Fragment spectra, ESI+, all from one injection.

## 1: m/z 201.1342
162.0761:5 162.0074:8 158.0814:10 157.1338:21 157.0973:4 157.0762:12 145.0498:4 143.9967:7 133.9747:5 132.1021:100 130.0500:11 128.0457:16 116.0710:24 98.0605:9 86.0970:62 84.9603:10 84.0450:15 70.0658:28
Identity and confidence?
Best ion formula, uncertain: C8H17N4O2+. This spectrum alone may not be enough to confirm it. Retention time: 4.2 min.
Fragment ions: m/z 70.0658 C4H8N+ | m/z 84.0450 C4H6NO+ | m/z 86.0970 C5H12N+ | m/z 98.0605 C5H8NO+ | m/z 116.0710 C5H10NO2+ loss of C3H7N3 | m/z 128.0457 C4H6N3O2+ loss of C4H11N | m/z 132.1021 C6H14NO2+ loss of C2H3N3 | m/z 157.0973 C7H13N2O2+ loss of CH4N2

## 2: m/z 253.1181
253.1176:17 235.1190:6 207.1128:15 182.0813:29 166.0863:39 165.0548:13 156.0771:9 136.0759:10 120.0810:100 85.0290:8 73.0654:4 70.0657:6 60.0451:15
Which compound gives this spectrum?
[M+H]+ of C12H16N2O4; a weak lead is H-Phe-Ser-OH, NC(Cc1ccccc1)C(=O)NC(CO)C(=O)O or something close to it. Class: Carboxylic acids and derivatives. Retention time: 4.2 min.
Possible structures for C12H16N2O4 [M+H]+ (probability): H-Phe-Ser-OH, NC(Cc1ccccc1)C(=O)NC(CO)C(=O)O (55%) | something else (45%)
Fragment ions: m/z 60.0451 C2H6NO+ | m/z 70.0657 C4H8N+ | m/z 73.0654 C4H9O+ | m/z 85.0290 C4H5O2+ | m/z 120.0810 C8H10N+ | m/z 136.0759 C8H10NO+ | m/z 165.0548 C9H9O3+ loss of C3H8N2O | m/z 166.0863 C9H12NO2+ loss of C3H5NO2 | m/z 182.0813 C9H12NO3+ loss of C3H5NO | m/z 207.1128 C11H15N2O2+ loss of CH2O2 | m/z 253.1176 C12H17N2O4+ precursor

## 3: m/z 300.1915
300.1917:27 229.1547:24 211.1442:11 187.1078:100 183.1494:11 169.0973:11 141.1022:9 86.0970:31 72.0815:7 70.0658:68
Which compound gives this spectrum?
[M+H]+ of C14H25N3O4; a weak lead is Ala-Pro-Ile, CCC(C)C(NC(=O)C1CCCN1C(=O)C(C)N)C(=O)O or something close to it. Retention time: 4.3 min.
Fragment ions: m/z 70.0658 C4H8N+ | m/z 72.0815 C4H10N+ | m/z 86.0970 C5H12N+ | m/z 141.1022 C7H13N2O+ | m/z 169.0973 C8H13N2O2+ | m/z 183.1494 C10H19N2O+ | m/z 187.1078 C8H15N2O3+ | m/z 211.1442 C11H19N2O2+ loss of C3H7NO2 | m/z 229.1547 C11H21N2O3+ loss of C3H5NO | m/z 300.1917 C14H26N3O4+ precursor

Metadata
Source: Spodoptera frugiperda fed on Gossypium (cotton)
Mass spectrometer: Q Exactive
Preparation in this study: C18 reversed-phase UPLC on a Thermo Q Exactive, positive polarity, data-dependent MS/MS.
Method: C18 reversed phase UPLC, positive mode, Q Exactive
Material: larval midgut content
Data set: Massive Cotton pos gutcontent faeces
